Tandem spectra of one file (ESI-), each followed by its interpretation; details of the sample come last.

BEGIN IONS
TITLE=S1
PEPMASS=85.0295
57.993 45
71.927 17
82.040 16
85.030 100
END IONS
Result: Ion formula probably C4H5O2-. The spectrum may be mixed. tR 122 s. Energy setting: 10.

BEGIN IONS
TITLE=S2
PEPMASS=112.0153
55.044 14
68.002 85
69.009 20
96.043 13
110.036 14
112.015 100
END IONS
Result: Ion C3H2N3O2-, likely [M-H]- of C3H3N3O2; structure open. Estimated probability 0.86. The spectrum may be mixed. tR 122 s. Energy setting: 40.
Possible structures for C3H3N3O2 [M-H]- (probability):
  Nitroimidazole, O=[N+]([O-])c1ncc[nH]1: 0.26
  2H-1,2,4-triazine-3,5-dione, O=c1cn[nH]c(=O)[nH]1: 0.05
  2-amino-1H-imidazole-4,5-dione, NC1=NC(=O)C(=O)N1: 0.05
  none of these: 0.64
Peak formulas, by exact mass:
  68.002 C2N2O-•
  69.009 C2HN2O- (HNCO lost)
  112.015 C3H2N3O2- precursor

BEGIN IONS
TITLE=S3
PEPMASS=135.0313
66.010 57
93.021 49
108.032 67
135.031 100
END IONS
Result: The ion is C5H3N4O-. Estimated probability 1.00. The spectrum may be mixed. tR 122 s. Energy setting: 10.

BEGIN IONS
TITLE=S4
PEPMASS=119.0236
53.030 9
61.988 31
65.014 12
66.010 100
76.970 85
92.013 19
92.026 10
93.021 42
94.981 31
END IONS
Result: Unassigned. The spectrum may be mixed. tR 124 s. Energy setting: 40.

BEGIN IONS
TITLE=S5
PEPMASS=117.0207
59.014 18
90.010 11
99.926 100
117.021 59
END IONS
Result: Likely inorganic or metal-containing ion. This scan alone may not settle the call. Estimated probability 0.78. The spectrum may be mixed. tR 124 s. Energy setting: 40.

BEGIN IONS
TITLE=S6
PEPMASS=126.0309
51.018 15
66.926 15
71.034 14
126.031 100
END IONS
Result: The ion is C4H4N3O2-. This scan alone may not settle the call. tR 125 s. Energy setting: 40.

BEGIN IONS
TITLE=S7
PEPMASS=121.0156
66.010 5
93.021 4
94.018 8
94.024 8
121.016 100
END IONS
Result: Ion formula probably C4HN4O-. The spectrum may be mixed. tR 125 s. Energy setting: 40.

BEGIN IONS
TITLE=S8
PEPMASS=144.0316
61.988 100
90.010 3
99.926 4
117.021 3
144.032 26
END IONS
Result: Ion formula probably C6H2N5-. Much of the strong signal is not assigned to this ion. The spectrum may be mixed. tR 126 s. Energy setting: 40.

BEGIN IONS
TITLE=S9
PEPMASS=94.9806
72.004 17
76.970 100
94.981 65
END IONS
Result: Likely inorganic or metal-containing ion. This scan alone may not settle the call. Estimated probability 0.78. tR 127 s. Energy setting: 40.

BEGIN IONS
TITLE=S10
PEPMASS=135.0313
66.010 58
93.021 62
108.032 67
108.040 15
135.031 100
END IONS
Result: The ion is C5H3N4O-. Estimated probability 1.00. The spectrum may be mixed. tR 128 s. Energy setting: 10.

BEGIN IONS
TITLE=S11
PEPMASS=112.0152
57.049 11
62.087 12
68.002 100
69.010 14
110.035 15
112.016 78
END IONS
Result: Ion C3H2N3O2-, likely [M-H]- of C3H3N3O2; structure open. Estimated probability 0.82. The spectrum may be mixed. tR 128 s. Energy setting: 40.
Peak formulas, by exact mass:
  68.002 C2N2O-•
  69.010 C2HN2O- (HNCO lost)
  112.016 C3H2N3O2- precursor

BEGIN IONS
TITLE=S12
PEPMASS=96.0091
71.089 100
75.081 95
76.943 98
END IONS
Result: Ion formula probably C4H2NO2-. The spectrum may be mixed. tR 128 s. Energy setting: 40.

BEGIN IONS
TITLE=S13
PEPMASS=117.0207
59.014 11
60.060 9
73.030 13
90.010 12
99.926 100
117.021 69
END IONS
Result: Likely inorganic or metal-containing ion. Estimated probability 0.80. The spectrum may be mixed. tR 130 s. Energy setting: 40.

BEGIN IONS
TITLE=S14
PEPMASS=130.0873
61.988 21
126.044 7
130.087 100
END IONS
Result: The ion is C6H12NO2-. This scan alone may not settle the call. tR 132 s. Energy setting: 20.

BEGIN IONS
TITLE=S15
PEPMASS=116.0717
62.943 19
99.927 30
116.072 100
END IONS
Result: Ion formula probably C5H10NO2-. This scan alone may not settle the call. The spectrum may be mixed. tR 132 s. Energy setting: 30.

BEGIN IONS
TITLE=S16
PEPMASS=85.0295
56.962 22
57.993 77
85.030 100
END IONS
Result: Ion formula probably C4H5O2-. This ion alone may not settle the call. The spectrum may be mixed. tR 132 s. Energy setting: 10.

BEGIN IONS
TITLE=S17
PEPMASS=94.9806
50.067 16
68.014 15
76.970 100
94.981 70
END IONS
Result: Likely inorganic or metal-containing ion. This scan alone may not settle the call. Estimated probability 0.78. tR 133 s. Energy setting: 40.

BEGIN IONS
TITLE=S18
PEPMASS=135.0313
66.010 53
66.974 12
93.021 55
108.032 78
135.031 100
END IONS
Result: The ion is C5H3N4O-. Estimated probability 1.00. The spectrum may be mixed. tR 133 s. Energy setting: 10.

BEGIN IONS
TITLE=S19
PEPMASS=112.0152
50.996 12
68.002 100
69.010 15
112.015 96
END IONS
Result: Ion C3H2N3O2-, likely [M-H]- of C3H3N3O2; structure open. Estimated probability 0.88. The spectrum may be mixed. tR 134 s. Energy setting: 40.
Possible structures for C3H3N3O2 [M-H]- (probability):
  Nitroimidazole, O=[N+]([O-])c1ncc[nH]1: 0.26
  3-imino-2-nitrosoprop-2-enamide, N=C=C(N=O)C(N)=O: 0.03
  2H-1,2,4-triazine-3,5-dione, O=c1cn[nH]c(=O)[nH]1: 0.03
  none of these: 0.68
Peak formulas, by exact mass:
  68.002 C2N2O-•
  69.010 C2HN2O- (HNCO lost)
  112.015 C3H2N3O2- precursor

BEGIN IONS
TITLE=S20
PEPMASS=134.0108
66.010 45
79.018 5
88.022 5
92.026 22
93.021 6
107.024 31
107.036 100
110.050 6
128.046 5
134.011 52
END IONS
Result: No confident match or formula. The spectrum may be mixed. tR 134 s. Energy setting: 40.

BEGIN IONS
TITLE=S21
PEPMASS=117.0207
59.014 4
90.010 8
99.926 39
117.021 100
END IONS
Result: Likely inorganic or metal-containing ion. This scan alone may not settle the call. Estimated probability 0.78. The spectrum may be mixed. tR 135 s. Energy setting: 40.

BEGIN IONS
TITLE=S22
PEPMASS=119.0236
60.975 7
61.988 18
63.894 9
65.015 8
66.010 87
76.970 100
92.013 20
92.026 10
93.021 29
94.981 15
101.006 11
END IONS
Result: Unassigned. The spectrum may be mixed. tR 135 s. Energy setting: 40.

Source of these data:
Mass spectrometer: Thermo Orbitrap Exploris 120
This injection: run type: pooled QC; method: QC scan range m/z 70-160; material: Colon; chromatography: HILIC; Atlantis Premier BEH Z-HILIC Column (2.1 × 100 mm, 1.7 μm)
Data set: Untargeted metabolomics of the colon tissues from TIGARf/f mice and TIGARf/fVil1-Cre mice
